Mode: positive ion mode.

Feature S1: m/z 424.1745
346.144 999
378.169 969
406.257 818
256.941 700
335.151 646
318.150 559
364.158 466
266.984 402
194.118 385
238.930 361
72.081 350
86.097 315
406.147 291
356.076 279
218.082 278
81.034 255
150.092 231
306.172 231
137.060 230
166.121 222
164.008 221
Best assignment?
Small ions: 150.092 C9H12NO+, 81.034 C5H5O+, 72.081 C4H10N+. Retention time: 10.8 min.

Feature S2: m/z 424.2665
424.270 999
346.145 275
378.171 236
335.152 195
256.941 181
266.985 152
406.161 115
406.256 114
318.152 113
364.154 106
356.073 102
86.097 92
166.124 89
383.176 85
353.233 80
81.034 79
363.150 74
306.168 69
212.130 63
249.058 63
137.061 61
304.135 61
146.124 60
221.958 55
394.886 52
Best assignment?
Small ions: 166.124 C10H16NO+, 86.097 C5H12N+, 81.034 C5H5O+. Retention time: 10.8 min.

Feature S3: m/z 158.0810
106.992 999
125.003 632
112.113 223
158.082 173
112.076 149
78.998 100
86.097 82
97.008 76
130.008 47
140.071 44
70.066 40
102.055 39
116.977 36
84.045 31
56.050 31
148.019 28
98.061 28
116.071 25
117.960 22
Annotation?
The ion is C7H12NO3+. Much of the strong signal is not assigned to this ion. Retention time: 10.9 min.

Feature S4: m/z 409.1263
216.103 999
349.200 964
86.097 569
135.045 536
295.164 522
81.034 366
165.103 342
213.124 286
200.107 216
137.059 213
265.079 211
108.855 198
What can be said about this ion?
Small ions: 165.103 C9H13N2O+, 86.097 C5H12N+. Retention time: 10.9 min.

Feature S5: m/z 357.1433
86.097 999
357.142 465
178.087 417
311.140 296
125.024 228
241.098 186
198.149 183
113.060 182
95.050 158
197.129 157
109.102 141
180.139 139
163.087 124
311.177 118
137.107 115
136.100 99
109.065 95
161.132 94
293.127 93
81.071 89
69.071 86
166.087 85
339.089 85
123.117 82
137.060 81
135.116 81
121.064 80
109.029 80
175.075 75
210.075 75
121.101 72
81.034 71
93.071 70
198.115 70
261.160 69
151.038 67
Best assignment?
Neutral losses: CH2O2 to 311.140. Small ions: 163.087 C9H11N2O+, 125.024 C6H5O3+, 121.101 C9H13+, 113.060 C6H9O2+, 109.102 C8H13+, 109.065 C7H9O+, 109.029 C6H5O2+, 95.050 C6H7O+, 93.071 C7H9+, 86.097 C5H12N+, 81.071 C6H9+, 81.034 C5H5O+, 69.071 C5H9+. Ranked ion formulas (unconfirmed): C19H21N2O5+ 0.45. Retention time: 10.9 min.

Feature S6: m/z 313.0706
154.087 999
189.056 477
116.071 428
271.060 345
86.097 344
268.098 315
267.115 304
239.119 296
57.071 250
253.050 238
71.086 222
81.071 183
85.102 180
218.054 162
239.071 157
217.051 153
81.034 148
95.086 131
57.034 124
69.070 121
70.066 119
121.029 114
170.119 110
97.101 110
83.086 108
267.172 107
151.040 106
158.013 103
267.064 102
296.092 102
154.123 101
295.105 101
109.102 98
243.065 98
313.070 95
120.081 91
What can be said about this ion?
Neutral losses: C2H2O to 271.060, C2H4O2 to 253.050, C2H2O3 to 239.071. Small ions: 154.087 C8H12NO2+, 120.081 C8H10N+, 116.071 C5H10NO2+, 109.102 C8H13+, 97.101 C7H13+, 95.086 C7H11+, 86.097 C5H12N+, 85.102 C6H13+, 83.086 C6H11+, 81.071 C6H9+, 81.034 C5H5O+, 71.086 C5H11+, 69.070 C5H9+, 57.034 C3H5O+. Retention time: 10.9 min.

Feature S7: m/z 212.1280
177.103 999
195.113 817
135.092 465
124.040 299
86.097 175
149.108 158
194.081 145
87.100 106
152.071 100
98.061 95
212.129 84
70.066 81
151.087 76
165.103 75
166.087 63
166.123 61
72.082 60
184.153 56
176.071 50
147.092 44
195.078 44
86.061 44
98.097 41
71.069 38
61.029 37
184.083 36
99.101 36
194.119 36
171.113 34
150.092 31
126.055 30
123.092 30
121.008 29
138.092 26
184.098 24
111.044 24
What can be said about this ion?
Likely formula C11H17NO3 ([M+H]+, ion C11H18NO3+). Much of the strong signal is not assigned to this ion. Retention time: 10.9 min.

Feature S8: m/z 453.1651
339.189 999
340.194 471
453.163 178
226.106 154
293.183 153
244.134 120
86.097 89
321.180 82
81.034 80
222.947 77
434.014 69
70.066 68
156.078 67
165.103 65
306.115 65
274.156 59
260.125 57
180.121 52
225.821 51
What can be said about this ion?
Small ions: 165.103 C9H13N2O+, 156.078 C6H10N3O2+, 86.097 C5H12N+, 81.034 C5H5O+, 70.066 C4H8N+. Retention time: 10.9 min.

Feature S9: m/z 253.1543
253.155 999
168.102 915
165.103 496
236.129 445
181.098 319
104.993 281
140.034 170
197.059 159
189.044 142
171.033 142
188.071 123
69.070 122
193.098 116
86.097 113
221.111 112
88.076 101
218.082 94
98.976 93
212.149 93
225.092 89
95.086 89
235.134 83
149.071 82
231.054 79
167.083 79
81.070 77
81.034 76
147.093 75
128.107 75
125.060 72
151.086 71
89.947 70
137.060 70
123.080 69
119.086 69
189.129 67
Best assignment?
Tentative composition C13H21N2O3+. Retention time: 10.9 min.
Peaks:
- m/z 253.155 C13H21N2O3+ precursor
- m/z 236.129 C13H18NO3+ (NH3 lost)
- m/z 193.098 C10H13N2O2+ (C3H8O lost)
- m/z 181.098 C9H13N2O2+ (C4H8O lost)
- m/z 168.102 C9H14NO2+ (C4H7NO lost)
- m/z 167.083 C8H11N2O2+ (C5H10O lost)
- m/z 165.103 C9H13N2O+ (C4H8O2 lost)
- m/z 149.071 C8H9N2O+
- m/z 147.093 C9H11N2+
- m/z 140.034 C6H6NO3+
- m/z 137.060 C8H9O2+
- m/z 128.107 C7H14NO+
- m/z 125.060 C7H9O2+
- m/z 123.080 C8H11O+
- m/z 119.086 C9H11+
- m/z 95.086 C7H11+
- m/z 88.076 C4H10NO+
- m/z 86.097 C5H12N+
- m/z 81.070 C6H9+
- m/z 81.034 C5H5O+
- m/z 69.070 C5H9+

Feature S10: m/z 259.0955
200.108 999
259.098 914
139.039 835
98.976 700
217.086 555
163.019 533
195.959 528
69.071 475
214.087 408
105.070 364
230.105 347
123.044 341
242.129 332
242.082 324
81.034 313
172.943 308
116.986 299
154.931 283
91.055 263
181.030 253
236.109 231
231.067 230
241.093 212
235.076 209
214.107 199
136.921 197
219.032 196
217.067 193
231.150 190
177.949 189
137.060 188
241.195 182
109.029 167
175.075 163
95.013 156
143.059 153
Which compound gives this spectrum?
Neutral losses: C2H4 to 231.067, C2H2O to 217.086. Small ions: 139.039 C7H7O3+, 123.044 C7H7O2+, 109.029 C6H5O2+, 105.070 C8H9+, 95.013 C5H3O2+, 91.055 C7H7+, 81.034 C5H5O+, 69.071 C5H9+. Retention time: 10.9 min.

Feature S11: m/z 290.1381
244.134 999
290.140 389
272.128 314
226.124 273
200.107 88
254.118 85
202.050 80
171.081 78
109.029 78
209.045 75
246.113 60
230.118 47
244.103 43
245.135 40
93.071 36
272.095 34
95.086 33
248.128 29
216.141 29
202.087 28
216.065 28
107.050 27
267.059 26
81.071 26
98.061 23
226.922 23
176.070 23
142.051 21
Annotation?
Likely formula C16H19NO4 ([M+H]+, ion C16H20NO4+). Retention time: 11.0 min.
Peaks:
- m/z 290.140 C16H20NO4+ precursor
- m/z 254.118 C16H16NO2+ (2 H2O lost)
- m/z 246.113 C14H16NO3+ (C2H4O lost)
- m/z 244.134 C15H18NO2+ (CH2O2 lost)
- m/z 230.118 C14H16NO2+ (C2H4O2 lost)
- m/z 226.124 C15H16NO+ (CH2O2 + H2O lost)
- m/z 202.050 C11H8NO3+ (C5H12O lost)
- m/z 200.107 C13H14NO+ (C3H6O3 lost)
- m/z 171.081 C12H11O+
- m/z 109.029 C6H5O2+

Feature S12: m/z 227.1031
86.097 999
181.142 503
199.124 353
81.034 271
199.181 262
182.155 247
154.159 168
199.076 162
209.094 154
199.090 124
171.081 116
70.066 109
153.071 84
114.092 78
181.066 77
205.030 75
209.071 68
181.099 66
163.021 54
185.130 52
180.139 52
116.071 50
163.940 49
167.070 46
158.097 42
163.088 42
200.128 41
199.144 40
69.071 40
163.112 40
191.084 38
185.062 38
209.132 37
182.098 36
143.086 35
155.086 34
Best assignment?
Neutral losses: H2O to 209.094. Small ions: 116.071 C5H10NO2+, 114.092 C6H12NO+, 86.097 C5H12N+, 81.034 C5H5O+, 70.066 C4H8N+. Retention time: 11.0 min.

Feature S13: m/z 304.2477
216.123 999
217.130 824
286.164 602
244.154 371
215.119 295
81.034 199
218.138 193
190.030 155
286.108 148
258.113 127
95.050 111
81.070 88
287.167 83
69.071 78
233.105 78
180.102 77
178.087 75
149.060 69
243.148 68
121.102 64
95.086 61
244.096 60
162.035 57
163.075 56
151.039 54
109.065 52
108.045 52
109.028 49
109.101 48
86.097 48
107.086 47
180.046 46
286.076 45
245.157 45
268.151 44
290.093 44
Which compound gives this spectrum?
Small ions: 95.086 C7H11+, 95.050 C6H7O+, 81.070 C6H9+, 81.034 C5H5O+, 69.071 C5H9+. Retention time: 11.0 min.

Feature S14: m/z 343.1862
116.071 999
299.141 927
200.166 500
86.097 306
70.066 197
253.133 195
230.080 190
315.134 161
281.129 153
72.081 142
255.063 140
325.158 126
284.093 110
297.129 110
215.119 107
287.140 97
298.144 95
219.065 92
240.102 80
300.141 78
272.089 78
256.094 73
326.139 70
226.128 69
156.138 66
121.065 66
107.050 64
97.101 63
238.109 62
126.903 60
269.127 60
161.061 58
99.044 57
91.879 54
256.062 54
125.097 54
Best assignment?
Likely formula C16H26N2O6 ([M+H]+, ion C16H27N2O6+). Retention time: 11.0 min.
Peaks:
- m/z 238.109 C12H16NO4+
- m/z 230.080 C10H14O6+•
- m/z 215.119 C13H15N2O+
- m/z 200.166 C11H22NO2+
- m/z 161.061 C10H9O2+
- m/z 156.138 C9H18NO+
- m/z 125.097 C8H13O+
- m/z 121.065 C8H9O+
- m/z 116.071 C5H10NO2+
- m/z 107.050 C7H7O+
- m/z 99.044 C5H7O2+
- m/z 97.101 C7H13+
- m/z 86.097 C5H12N+
- m/z 72.081 C4H10N+
- m/z 70.066 C4H8N+

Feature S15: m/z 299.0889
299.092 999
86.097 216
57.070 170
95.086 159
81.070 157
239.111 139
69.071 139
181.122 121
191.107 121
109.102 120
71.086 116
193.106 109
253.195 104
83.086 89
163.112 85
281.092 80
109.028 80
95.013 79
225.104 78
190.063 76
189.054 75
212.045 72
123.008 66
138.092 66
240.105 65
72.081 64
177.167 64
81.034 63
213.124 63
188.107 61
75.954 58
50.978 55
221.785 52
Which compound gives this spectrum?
Small ions: 163.112 C11H15O+, 138.092 C8H12NO+, 109.102 C8H13+, 109.028 C6H5O2+, 95.086 C7H11+, 95.013 C5H3O2+, 86.097 C5H12N+, 83.086 C6H11+, 81.070 C6H9+, 81.034 C5H5O+, 72.081 C4H10N+, 71.086 C5H11+, 69.071 C5H9+, 57.070 C4H9+. Retention time: 11.0 min.

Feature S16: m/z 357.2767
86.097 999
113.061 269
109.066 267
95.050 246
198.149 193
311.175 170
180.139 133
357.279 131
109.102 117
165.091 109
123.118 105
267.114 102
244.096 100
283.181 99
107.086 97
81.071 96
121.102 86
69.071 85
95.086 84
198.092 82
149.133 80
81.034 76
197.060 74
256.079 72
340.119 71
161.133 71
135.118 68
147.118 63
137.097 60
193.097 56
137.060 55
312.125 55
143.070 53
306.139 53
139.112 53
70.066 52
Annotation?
Small ions: 161.133 C12H17+, 147.118 C11H15+, 139.112 C9H15O+, 137.097 C9H13O+, 135.118 C10H15+, 123.118 C9H15+, 121.102 C9H13+, 113.061 C6H9O2+, 109.102 C8H13+, 109.066 C7H9O+, 107.086 C8H11+, 95.086 C7H11+, 95.050 C6H7O+, 86.097 C5H12N+, 81.071 C6H9+, 81.034 C5H5O+, 70.066 C4H8N+. Retention time: 11.0 min.

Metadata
Source given for the study: cereal vinegar sediment (food)
Mass spectrometer: Q Exactive HF-X
Material: cereal vinegar sediment
Extract: 80% methanol
Method: positive mode, HSS T3, Q Exactive HF-X
Dataset: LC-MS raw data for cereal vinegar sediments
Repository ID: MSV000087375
